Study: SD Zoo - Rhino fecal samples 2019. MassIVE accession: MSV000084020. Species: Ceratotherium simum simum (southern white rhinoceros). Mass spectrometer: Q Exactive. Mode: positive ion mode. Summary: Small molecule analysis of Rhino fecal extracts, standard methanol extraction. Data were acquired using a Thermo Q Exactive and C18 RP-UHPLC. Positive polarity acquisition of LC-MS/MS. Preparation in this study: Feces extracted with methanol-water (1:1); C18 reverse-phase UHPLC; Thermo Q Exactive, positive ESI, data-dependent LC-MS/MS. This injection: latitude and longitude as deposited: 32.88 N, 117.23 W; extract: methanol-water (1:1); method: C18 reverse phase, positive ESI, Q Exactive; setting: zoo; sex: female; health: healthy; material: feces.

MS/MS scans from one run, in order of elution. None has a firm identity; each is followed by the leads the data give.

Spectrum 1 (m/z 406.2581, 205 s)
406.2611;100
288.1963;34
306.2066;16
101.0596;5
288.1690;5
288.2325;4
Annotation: Candidate ion formulas, none certain: C23H36NO5+, score 0.81. Under C23H36NO5+: fragment formulas: 306.2066 C18H28NO3+, 288.2325 C19H30NO+, 288.1963 C18H26NO2+, 101.0596 C5H9O2+. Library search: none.

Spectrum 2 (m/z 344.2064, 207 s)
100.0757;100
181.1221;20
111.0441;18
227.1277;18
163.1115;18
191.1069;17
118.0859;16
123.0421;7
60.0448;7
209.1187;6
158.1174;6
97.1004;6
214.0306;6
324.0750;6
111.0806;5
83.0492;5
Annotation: Peaks explained: 227.1277 C12H19O4+, 181.1221 C11H17O2+, 111.0441 C6H7O2+, 100.0757 C5H10NO+. Ion C17H30NO6+, likely [M+H]+ of C17H29NO6; structure open.

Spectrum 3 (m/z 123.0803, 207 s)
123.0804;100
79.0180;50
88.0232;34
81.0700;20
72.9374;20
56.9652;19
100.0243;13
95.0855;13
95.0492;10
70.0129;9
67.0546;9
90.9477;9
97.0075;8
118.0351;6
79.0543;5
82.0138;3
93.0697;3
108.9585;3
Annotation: Neutral losses: CO to 95.0855, C2H4 to 95.0492, C2H2O to 81.0700. Assigned ions: 81.0700 C6H9+, 79.0180 C5H3O+. Ion C8H11O+, likely [M+H]+ of C8H10O; structure open.

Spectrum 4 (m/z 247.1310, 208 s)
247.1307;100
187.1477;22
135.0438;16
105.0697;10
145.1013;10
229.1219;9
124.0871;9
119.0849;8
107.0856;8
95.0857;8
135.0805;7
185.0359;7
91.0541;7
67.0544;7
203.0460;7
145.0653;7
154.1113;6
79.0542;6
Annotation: Low-mass fragments fit 145.1013 C11H13+, 124.0871 C6H10N3+, 107.0856 C8H11+, 105.0697 C8H9+, 95.0857 C7H11+. No confident formula. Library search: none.

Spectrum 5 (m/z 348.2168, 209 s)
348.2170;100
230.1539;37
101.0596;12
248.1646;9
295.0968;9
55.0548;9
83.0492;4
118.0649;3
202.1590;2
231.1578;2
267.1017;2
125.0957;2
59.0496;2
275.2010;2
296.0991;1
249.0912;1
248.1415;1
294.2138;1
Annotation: Fragment formulas: 230.1539 C15H20NO+, 101.0596 C5H9O2+. Best ion formula, uncertain: C20H30NO4+.
Chance of each structure for C20H30NO4 [M]+: O=C(O)CCCCCCCC=Cc1cccc[n+]1CCCCC(=O)O (in silico) (13%) | O=C(O)CCCCCCCC=Cc1ccc[n+](CCCCC(=O)O)c1 (in silico) (4%) | not listed (83%)

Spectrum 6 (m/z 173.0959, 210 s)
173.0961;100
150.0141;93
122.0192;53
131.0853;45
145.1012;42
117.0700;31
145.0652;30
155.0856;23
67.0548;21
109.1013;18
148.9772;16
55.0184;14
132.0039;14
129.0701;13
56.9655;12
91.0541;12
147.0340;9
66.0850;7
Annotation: Neutral losses: H2O to 155.0856, CO to 145.1012, C2H4 to 145.0652, C2H2O to 131.0853. The ion is C12H13O+.

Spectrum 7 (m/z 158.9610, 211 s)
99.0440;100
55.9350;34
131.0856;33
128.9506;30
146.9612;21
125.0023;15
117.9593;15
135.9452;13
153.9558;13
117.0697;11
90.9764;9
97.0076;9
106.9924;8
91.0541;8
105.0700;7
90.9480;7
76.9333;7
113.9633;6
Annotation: Likely inorganic or metal-containing ion.

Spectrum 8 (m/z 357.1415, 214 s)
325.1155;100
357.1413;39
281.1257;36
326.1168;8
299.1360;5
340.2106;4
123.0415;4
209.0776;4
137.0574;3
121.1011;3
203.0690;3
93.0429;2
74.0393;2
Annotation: Neutral losses: CH4O to 325.1155. Peaks explained: 325.1155 C16H18N2NaO4+, 281.1257 C15H18N2NaO2+. Ion C17H22N2NaO5+, likely [M+Na]+ of C17H22N2O5; structure open. Likely class: Carboxylic acids and derivatives.

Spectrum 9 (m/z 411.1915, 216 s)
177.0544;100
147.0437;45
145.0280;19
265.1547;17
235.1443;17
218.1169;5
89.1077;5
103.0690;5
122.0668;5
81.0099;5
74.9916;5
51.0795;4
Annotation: Assigned ions: 177.0544 C10H9O3+, 147.0437 C9H7O2+, 145.0280 C9H5O2+. [M+H]+ of C23H26N2O5, probably COc1cc(C=CC(=O)NCCCCNC(=O)C=Cc2ccc(O)cc2)ccc1O. Likely class: Cinnamic acids and derivatives.
Chance of each structure for C23H26N2O5 [M+H]+: COc1cc(C=CC(=O)NCCCCNC(=O)C=Cc2ccc(O)cc2)ccc1O (71%) | Coumaroyl feruloylputrescine, COc1cc(C=CC(=O)N(CCCCN)C(=O)C=Cc2ccc(O)cc2)ccc1O (4%) | not listed (25%)

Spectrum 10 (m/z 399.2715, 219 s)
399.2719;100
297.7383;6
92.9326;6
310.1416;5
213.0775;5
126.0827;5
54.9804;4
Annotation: Best ion formula, uncertain: C20H40NaO6+. This scan alone may not settle the call.

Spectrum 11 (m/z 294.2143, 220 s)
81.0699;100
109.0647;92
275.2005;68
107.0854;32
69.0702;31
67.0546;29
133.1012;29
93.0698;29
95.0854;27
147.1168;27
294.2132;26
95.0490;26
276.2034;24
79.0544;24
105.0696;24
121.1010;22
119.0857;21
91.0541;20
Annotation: The ion is C18H29O3+. The selected precursor is its M+1 isotope peak.

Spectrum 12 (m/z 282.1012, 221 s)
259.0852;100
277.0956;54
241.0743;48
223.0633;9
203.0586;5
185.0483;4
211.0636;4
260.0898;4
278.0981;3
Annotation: Likely metal adduct ion.

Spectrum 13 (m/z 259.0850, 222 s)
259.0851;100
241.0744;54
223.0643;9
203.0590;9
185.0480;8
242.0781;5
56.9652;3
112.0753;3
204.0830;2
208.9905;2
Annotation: Likely metal adduct ion.

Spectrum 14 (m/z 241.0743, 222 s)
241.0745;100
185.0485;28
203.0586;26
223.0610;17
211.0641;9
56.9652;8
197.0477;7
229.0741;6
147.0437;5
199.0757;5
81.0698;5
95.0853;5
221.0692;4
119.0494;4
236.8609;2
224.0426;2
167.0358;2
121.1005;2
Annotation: Neutral losses: HF to 221.0692, CH2O to 211.0641. Low-mass fragments fit 95.0853 C7H11+, 81.0698 C6H9+. No confident formula. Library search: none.

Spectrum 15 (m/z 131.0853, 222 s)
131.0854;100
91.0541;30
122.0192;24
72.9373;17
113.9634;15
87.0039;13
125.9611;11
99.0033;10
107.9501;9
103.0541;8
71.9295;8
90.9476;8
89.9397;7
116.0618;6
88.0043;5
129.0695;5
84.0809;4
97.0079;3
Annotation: Neutral losses: C2H4 to 103.0541. Low-mass fragments fit 129.0695 C10H9+, 103.0541 C8H7+, 91.0541 C7H7+. Possible markers: 91.0541 (benzyl or tropylium). No confident formula. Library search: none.

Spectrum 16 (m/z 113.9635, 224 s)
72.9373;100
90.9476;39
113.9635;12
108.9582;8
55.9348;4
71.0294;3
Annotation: Likely iron adduct ion: FeC2H4NO+.

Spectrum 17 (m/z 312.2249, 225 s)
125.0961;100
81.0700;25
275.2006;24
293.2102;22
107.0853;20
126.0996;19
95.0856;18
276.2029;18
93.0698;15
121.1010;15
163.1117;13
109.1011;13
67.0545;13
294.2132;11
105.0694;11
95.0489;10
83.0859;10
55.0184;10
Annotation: Neutral losses: 2 H2O to 276.2029. Low-mass fragments fit 109.1011 C8H13+, 107.0853 C8H11+, 95.0856 C7H11+, 93.0698 C7H9+, 81.0700 C6H9+. No confident formula. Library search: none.

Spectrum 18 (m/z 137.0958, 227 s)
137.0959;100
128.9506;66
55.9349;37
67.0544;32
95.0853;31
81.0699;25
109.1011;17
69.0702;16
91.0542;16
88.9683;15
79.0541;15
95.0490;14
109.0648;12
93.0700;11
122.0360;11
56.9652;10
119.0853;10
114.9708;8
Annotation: Neutral losses: CO to 109.1011, C2H2O to 95.0853, C3H6 to 95.0490, C2H6O to 91.0542. Fragment formulas: 109.1011 C8H13+, 95.0853 C7H11+, 81.0699 C6H9+, 67.0544 C5H7+. The ion is C9H13O+.

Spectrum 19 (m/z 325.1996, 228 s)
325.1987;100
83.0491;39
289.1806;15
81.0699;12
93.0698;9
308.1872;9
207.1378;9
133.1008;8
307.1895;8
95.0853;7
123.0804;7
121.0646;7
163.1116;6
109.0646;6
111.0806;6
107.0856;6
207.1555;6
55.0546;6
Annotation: Neutral losses: H2O to 307.1895. Candidate ion formulas, none certain: C18H29O5+, score 0.78. Under C18H29O5+: fragments: 289.1806 C18H25O3+, 83.0491 C5H7O+, 81.0699 C6H9+. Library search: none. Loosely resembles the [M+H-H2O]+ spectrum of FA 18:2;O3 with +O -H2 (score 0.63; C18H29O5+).

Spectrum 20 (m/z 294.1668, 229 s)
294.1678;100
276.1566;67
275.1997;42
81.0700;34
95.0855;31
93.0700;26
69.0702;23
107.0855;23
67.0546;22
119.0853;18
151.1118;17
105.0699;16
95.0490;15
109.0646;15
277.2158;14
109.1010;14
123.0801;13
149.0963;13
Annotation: Neutral losses: H2O to 276.1566. Low-mass fragments fit 107.0855 C8H11+, 95.0855 C7H11+, 93.0700 C7H9+, 81.0700 C6H9+, 69.0702 C5H9+. No confident formula. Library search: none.

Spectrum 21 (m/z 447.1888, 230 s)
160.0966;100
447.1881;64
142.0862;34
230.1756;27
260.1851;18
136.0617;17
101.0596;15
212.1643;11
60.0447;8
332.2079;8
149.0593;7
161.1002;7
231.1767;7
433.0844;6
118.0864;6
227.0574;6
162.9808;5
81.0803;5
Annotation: Best ion formula, uncertain: C24H28N2NaO5+. This scan alone may not settle the call.

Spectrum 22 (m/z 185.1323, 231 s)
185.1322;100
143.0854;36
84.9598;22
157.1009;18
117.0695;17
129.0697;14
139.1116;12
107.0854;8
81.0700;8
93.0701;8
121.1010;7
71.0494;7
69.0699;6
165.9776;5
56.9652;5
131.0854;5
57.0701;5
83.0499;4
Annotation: Neutral losses: C2H4 to 157.1009, C3H6 to 143.0854, C4H8 to 129.0697, C5H8 to 117.0695. The ion is C14H17+. This scan alone may not settle the call.
Chance of each structure: Jasminaldehyde, CCCCCC(C=O)=Cc1ccccc1 as [M+H-H2O]+ (14%) | tetradeca-2,8,10-trien-4,6-diyne, CC=CC#CC#CC=CC=CCCC as [M+H]+ (9%) | CCCC=CC=CC#CC#CC(O)CC as [M+H-H2O]+ (in silico) (6%) | not listed (71%)

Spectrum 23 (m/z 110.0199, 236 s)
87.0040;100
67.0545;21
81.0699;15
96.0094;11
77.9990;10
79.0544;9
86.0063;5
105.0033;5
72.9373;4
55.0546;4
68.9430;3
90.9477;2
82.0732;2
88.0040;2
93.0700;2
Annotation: No confident formula. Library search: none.

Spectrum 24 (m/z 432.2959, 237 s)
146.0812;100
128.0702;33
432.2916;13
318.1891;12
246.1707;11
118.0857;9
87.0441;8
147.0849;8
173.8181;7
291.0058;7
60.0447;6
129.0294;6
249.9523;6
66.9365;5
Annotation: Best ion formula, uncertain: C22H42NO7+. This scan alone may not settle the call.

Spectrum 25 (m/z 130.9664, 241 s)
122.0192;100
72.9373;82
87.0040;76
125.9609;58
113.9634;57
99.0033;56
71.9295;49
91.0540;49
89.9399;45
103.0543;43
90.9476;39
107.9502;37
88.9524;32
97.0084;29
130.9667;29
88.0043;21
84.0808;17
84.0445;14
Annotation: Likely iron adduct ion: FeC2H5NO2+.
